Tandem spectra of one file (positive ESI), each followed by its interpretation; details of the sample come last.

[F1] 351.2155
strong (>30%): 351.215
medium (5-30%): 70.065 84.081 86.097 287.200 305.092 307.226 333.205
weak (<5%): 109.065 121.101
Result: Losses from the precursor: H2O to 333.205, CO2 to 307.226, CH2O2 + H2O to 287.200. Small ions: 121.101 C9H13+, 86.097 C5H12N+, 84.081 C5H10N+, 70.065 C4H8N+. Possible markers: 86.097 (leucine or isoleucine immonium), 84.081 (lysine or pipecolate immonium), 70.065 (proline immonium). No formula scored well. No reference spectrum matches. Eluted at 212 s.

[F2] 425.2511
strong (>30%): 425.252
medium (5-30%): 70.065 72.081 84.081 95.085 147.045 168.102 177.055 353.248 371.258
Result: Small ions: 95.085 C7H11+, 84.081 C5H10N+, 72.081 C4H10N+, 70.065 C4H8N+. Possible markers: 84.081 (lysine or pipecolate immonium), 70.065 (proline immonium). No formula scored well. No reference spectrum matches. Eluted at 214 s.

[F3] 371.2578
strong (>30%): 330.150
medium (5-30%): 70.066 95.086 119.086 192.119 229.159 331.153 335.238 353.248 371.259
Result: Losses from the precursor: H2O to 353.248. Small ions: 119.086 C9H11+, 95.086 C7H11+, 70.066 C4H8N+. Possible markers: 70.066 (proline immonium). No formula scored well. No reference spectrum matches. Eluted at 214 s.

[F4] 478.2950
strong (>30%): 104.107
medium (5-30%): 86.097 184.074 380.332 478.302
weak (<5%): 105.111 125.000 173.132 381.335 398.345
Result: A weak lead: LPC 15:2, C23H44NO7P, [M+H]+. This scan alone may not settle the call. Estimated probability 0.75. Eluted at 215 s.
Assigned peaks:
- 184.074 = C5H15NO4P+
- 104.107 = C5H14NO+
- 86.097 = C5H12N+

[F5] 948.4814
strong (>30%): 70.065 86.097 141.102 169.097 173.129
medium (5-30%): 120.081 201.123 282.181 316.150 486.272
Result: Best ion formula, uncertain: C47H66N9O12+. Estimated probability 0.87. Eluted at 215 s.
Assigned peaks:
- 282.181 = C14H24N3O3+
- 201.123 = C9H17N2O3+
- 173.129 = C8H17N2O2+
- 169.097 = C8H13N2O2+
- 141.102 = C7H13N2O+
- 86.097 = C5H12N+
- 70.065 = C4H8N+

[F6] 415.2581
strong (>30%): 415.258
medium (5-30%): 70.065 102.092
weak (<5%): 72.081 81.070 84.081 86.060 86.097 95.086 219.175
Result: Best ion formula, uncertain: C22H36N2NaO4+. This ion alone may not settle the call. Estimated probability 0.67. Eluted at 216 s.
Assigned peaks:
- 415.258 = C22H36N2NaO4+ (precursor)
- 219.175 = C15H23O+
- 102.092 = C5H12NO+
- 95.086 = C7H11+
- 86.097 = C5H12N+
- 86.060 = C4H8NO+
- 84.081 = C5H10N+
- 81.070 = C6H9+
- 72.081 = C4H10N+
- 70.065 = C4H8N+

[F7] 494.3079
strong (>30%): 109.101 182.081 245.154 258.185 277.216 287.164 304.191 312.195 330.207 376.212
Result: C27H44NO7+; most likely C27H43NO7 as [M+H]+. No structure assigned. This scan alone may not settle the call. Estimated probability 0.78. Eluted at 217 s.
Assigned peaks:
- 376.212 = C21H30NO5+
- 330.207 = C20H28NO3+
- 312.195 = C17H28O5+•
- 304.191 = C18H26NO3+
- 287.164 = C18H23O3+
- 277.216 = C18H29O2+
- 258.185 = C17H24NO+
- 245.154 = C16H21O2+
- 182.081 = C9H12NO3+
- 109.101 = C8H13+

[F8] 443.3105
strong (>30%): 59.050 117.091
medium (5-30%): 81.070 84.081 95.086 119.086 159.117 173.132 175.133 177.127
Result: Small ions: 173.132 C13H17+, 159.117 C12H15+, 119.086 C9H11+, 95.086 C7H11+, 84.081 C5H10N+, 81.070 C6H9+, 59.050 C3H7O+. Formula candidates: C23H43N2O6+ (100% of fragment height). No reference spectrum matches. Eluted at 217 s.

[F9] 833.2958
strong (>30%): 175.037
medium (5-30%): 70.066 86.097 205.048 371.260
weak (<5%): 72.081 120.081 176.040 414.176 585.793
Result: Small ions: 86.097 C5H12N+, 70.066 C4H8N+. No formula scored well. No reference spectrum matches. Eluted at 217 s.

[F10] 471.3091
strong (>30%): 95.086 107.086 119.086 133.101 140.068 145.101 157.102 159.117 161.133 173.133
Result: Small ions: 173.133 C13H17+, 161.133 C12H17+, 159.117 C12H15+, 157.102 C12H13+, 145.101 C11H13+, 133.101 C10H13+, 119.086 C9H11+, 107.086 C8H11+, 95.086 C7H11+. No formula scored well. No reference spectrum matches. Eluted at 218 s.

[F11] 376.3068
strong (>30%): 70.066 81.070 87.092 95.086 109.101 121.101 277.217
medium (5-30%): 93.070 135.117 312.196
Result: Best ion formula, uncertain: C20H42NO5+. This ion alone may not settle the call. Estimated probability 0.81. Eluted at 218 s.
Assigned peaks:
- 277.217 = C18H29O2+ (loss of C2H13NO3)
- 135.117 = C10H15+
- 121.101 = C9H13+
- 109.101 = C8H13+
- 95.086 = C7H11+
- 93.070 = C7H9+
- 81.070 = C6H9+

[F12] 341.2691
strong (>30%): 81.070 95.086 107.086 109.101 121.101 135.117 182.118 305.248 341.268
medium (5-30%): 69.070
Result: Losses from the precursor: 2 H2O to 305.248. Small ions: 135.117 C10H15+, 121.101 C9H13+, 109.101 C8H13+, 107.086 C8H11+, 95.086 C7H11+, 81.070 C6H9+, 69.070 C5H9+. No formula scored well. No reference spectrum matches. Eluted at 218 s.

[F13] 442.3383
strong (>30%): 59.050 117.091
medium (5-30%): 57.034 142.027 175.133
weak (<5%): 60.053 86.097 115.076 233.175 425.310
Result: [M+NH4]+ of C21H44O8, probably PPG (7), CC(O)COC(C)COC(C)COC(C)COC(C)COC(C)COC(C)CO. Likely class: Organooxygen compounds. Estimated probability 0.85. Eluted at 219 s.
Candidates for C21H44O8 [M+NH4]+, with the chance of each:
- PPG (7), CC(O)COC(C)COC(C)COC(C)COC(C)COC(C)COC(C)CO: 0.85
- CC(O)COCC(C)OCC(C)OCC(C)OCC(C)OCC(C)OCC(C)O: 0.03
- something else: 0.12
Assigned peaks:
- 233.175 = C12H25O4+
- 175.133 = C9H19O3+
- 117.091 = C6H13O2+
- 59.050 = C3H7O+
- 57.034 = C3H5O+

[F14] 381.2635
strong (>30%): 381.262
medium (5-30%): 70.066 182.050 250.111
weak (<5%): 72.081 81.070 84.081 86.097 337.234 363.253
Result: Losses from the precursor: H2O to 363.253. Small ions: 86.097 C5H12N+, 84.081 C5H10N+, 81.070 C6H9+, 72.081 C4H10N+, 70.066 C4H8N+. Possible markers: 86.097 (leucine or isoleucine immonium), 84.081 (lysine or pipecolate immonium), 70.066 (proline immonium). No formula scored well. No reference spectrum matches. Eluted at 219 s.

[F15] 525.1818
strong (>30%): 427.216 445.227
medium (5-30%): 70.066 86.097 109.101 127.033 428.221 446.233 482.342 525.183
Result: Losses from the precursor: SO3 to 445.227. Small ions: 109.101 C8H13+, 86.097 C5H12N+, 70.066 C4H8N+. Possible markers: 86.097 (leucine or isoleucine immonium), 70.066 (proline immonium). No formula scored well. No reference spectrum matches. Eluted at 220 s.

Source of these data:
Species: Mus musculus
Instrument: QExactive
Time: 2 weeks
Strain: DBA/2J
Material: feces
Study: Mouse Paroxetine administration
Tags: fecal metabolome, paroxetine, mouse
